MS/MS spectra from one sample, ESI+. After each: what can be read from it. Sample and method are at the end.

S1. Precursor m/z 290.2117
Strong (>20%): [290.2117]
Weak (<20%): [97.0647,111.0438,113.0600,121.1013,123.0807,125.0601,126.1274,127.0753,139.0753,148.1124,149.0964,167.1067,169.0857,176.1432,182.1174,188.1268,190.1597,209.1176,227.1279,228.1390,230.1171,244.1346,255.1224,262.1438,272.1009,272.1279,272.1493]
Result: The ion is C18H28NO2+. A better scan would help confirm this. Confidence 0.94. RT = 4.2 min.
Fragment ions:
m/z 97.0647 C6H9O+
m/z 111.0438 C6H7O2+
m/z 113.0600 C6H9O2+
m/z 121.1013 C9H13+
m/z 123.0807 C8H11O+
m/z 125.0601 C7H9O2+
m/z 126.1274 C8H16N+
m/z 127.0753 C7H11O2+
m/z 139.0753 C8H11O2+
m/z 148.1124 C10H14N+
m/z 149.0964 C10H13O+
m/z 167.1067 C10H15O2+
m/z 176.1432 C12H18N+
m/z 182.1174 C10H16NO2+
m/z 190.1597 C13H20N+
m/z 228.1390 C15H18NO+ (C3H10O lost)
m/z 290.2117 C18H28NO2+ precursor

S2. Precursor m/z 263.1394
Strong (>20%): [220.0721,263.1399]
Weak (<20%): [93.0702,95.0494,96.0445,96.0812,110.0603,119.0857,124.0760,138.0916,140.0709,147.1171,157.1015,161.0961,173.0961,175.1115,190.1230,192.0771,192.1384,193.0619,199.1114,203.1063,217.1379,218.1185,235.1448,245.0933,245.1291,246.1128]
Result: Best ion formula, uncertain: C14H19N2O3+. RT = 4.5 min

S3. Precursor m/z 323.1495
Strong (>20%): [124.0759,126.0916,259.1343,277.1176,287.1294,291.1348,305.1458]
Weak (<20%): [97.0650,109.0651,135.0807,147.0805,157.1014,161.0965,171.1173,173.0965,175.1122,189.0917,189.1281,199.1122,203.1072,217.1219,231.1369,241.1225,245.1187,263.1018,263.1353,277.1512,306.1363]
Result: Mass differences fit 2 H2O to 287.1294, CH2O2 + H2O to 259.1343, C6H10O5 to 161.0965. Low-mass fragments fit 171.1173 C13H15+, 157.1014 C12H13+, 135.0807 C9H11O+, 126.0916 C7H12NO+, 124.0759 C7H10NO+, 109.0651 C7H9O+, 97.0650 C6H9O+. No confident formula. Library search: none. RT = 4.6 min

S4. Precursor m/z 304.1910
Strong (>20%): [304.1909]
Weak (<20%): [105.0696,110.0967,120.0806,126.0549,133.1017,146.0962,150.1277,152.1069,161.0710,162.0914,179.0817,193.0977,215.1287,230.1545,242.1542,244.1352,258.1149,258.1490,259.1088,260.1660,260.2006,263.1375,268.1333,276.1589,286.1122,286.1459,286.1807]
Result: The ion is C18H26NO3+. A better scan would help confirm this. Confidence 0.96. RT = 4.2 min.
Fragment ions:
m/z 105.0696 C8H9+
m/z 110.0967 C7H12N+
m/z 120.0806 C8H10N+
m/z 126.0549 C6H8NO2+
m/z 133.1017 C10H13+
m/z 146.0962 C10H12N+
m/z 150.1277 C10H16N+
m/z 152.1069 C9H14NO+
m/z 162.0914 C10H12NO+
m/z 230.1545 C15H20NO+ (C3H6O2 lost)
m/z 242.1542 C16H20NO+ (C2H6O2 lost)
m/z 258.1490 C16H20NO2+ (C2H6O lost)
m/z 260.2006 C17H26NO+ (CO2 lost)
m/z 276.1589 C16H22NO3+ (C2H4 lost)
m/z 286.1807 C18H24NO2+ (H2O lost)
m/z 304.1909 C18H26NO3+ precursor

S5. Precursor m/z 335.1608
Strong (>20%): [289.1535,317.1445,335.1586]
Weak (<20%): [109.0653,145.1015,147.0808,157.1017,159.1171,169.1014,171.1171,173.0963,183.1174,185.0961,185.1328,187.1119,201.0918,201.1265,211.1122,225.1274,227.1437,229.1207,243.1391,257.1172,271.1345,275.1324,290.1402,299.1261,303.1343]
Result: Best ion formula, uncertain: C17H23N2O5+. A better scan would help confirm this. Confidence 0.86. RT = 4.6 min.
Fragment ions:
m/z 109.0653 C7H9O+
m/z 145.1015 C11H13+
m/z 147.0808 C10H11O+
m/z 157.1017 C12H13+
m/z 159.1171 C12H15+
m/z 169.1014 C13H13+
m/z 171.1171 C13H15+
m/z 173.0963 C12H13O+
m/z 183.1174 C14H15+
m/z 185.0961 C13H13O+
m/z 185.1328 C14H17+
m/z 187.1119 C13H15O+
m/z 201.0918 C13H13O2+
m/z 211.1122 C15H15O+
m/z 225.1274 C16H17O+
m/z 227.1437 C16H19O+
m/z 243.1391 C16H19O2+ (CH4N2O3 lost)
m/z 257.1172 C16H17O3+ (CH6N2O2 lost)
m/z 303.1343 C16H19N2O4+ (CH4O lost)
m/z 335.1586 C17H23N2O5+ precursor

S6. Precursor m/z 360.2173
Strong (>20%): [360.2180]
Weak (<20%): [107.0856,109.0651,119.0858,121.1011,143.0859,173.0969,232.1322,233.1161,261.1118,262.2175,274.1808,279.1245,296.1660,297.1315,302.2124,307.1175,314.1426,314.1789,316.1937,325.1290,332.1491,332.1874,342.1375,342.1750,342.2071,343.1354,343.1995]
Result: Best ion formula, uncertain: C21H30NO4+. Confidence 0.81. RT = 4.2 min.
Fragment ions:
m/z 107.0856 C8H11+
m/z 109.0651 C7H9O+
m/z 119.0858 C9H11+
m/z 121.1011 C9H13+
m/z 143.0859 C11H11+
m/z 173.0969 C12H13O+
m/z 261.1118 C15H17O4+ (C6H13N lost)
m/z 262.2175 C17H28NO+ (C4H2O3 lost)
m/z 274.1808 C17H24NO2+ (C4H6O2 lost)
m/z 302.2124 C19H28NO2+ (C2H2O2 lost)
m/z 342.2071 C21H28NO3+ (H2O lost)
m/z 360.2180 C21H30NO4+ precursor

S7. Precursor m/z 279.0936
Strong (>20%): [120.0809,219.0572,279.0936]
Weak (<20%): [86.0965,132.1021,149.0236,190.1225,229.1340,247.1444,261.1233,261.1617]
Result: Low-mass fragments fit 120.0809 C8H10N+. Commonly read as 120.0809 (phenylalanine immonium), though other structures fit. Candidate ion formulas, none certain: C8H15N4O7+ 0.11. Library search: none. RT = 4.2 min

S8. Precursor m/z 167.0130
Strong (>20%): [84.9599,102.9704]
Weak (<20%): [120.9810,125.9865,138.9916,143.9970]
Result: Likely inorganic or metal-containing ion. Confidence 0.80. RT = 4.5 min

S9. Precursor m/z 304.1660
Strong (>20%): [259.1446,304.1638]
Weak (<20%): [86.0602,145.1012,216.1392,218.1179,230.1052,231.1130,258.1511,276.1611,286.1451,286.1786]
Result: Mass differences fit CH3NO to 259.1446. Candidate ion formulas, none certain: C16H22N3O3+ 0.37. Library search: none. RT = 4.5 min

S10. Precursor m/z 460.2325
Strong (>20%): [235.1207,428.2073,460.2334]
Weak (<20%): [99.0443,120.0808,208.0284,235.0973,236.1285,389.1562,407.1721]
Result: Mass differences fit CH4O to 428.2073. Low-mass fragments fit 120.0808 C8H10N+. Candidate ion formulas, none certain: C25H34NO7+ 0.40. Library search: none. RT = 4.2 min

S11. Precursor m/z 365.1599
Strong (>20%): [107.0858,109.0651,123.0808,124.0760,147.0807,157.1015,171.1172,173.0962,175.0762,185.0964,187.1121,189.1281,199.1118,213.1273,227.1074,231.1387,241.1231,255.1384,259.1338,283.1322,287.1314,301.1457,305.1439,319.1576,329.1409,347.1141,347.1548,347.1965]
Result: Mass differences fit C6H8O6 to 189.1281, C6H12O6 to 185.0964. Low-mass fragments fit 171.1172 C13H15+, 157.1015 C12H13+, 124.0760 C7H10NO+, 123.0808 C8H11O+, 109.0651 C7H9O+, 107.0858 C8H11+. No confident formula. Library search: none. RT = 4.4 min

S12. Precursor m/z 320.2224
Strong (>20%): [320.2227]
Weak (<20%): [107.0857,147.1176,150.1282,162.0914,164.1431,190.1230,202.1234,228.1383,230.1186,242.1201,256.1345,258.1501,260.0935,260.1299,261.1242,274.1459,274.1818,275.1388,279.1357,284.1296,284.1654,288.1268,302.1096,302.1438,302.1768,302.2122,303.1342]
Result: Best ion formula, uncertain: C19H30NO3+. RT = 4.3 min

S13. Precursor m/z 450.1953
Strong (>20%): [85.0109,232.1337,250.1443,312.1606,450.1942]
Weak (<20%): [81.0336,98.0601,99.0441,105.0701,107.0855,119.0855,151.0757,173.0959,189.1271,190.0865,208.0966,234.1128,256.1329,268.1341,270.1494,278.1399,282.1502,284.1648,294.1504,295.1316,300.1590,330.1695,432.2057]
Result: Low-mass fragments fit 173.0959 C12H13O+, 151.0757 C9H11O2+, 119.0855 C9H11+, 107.0855 C8H11+, 105.0701 C8H9+, 99.0441 C5H7O2+, 98.0601 C5H8NO+, 81.0336 C5H5O+. Candidate ion formulas, none certain: C23H32NO6S+ 0.39. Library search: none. RT = 4.5 min

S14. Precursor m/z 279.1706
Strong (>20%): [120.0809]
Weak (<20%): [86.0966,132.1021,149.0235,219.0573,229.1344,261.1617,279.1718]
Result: Tentatively H-Phe-Leu-OH, CC(C)CC(NC(=O)C(N)Cc1ccccc1)C(=O)O or a related isomer (C15H22N2O3, [M+H]+). Confidence 0.53. RT = 4.2 min.
Fragment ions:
m/z 86.0966 C5H12N+
m/z 120.0809 C8H10N+
m/z 229.1344 C14H17N2O+ (CH6O2 lost)
m/z 279.1718 C15H23N2O3+ precursor

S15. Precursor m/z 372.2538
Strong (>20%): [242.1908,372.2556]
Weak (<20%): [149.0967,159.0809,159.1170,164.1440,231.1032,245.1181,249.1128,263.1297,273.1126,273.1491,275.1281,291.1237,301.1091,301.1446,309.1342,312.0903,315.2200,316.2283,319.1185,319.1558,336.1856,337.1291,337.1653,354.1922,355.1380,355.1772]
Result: Candidate ion formulas, none certain: C23H34NO3+ 0.50. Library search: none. RT = 4.3 min

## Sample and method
Source given for the study: environmental samples
Mass spectrometer: Q Exactive
Method: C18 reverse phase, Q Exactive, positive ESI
Extract: solid phase extraction (PPL), methanol
Material: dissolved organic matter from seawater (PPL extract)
Title: Lab ETNP 2017 and 2018
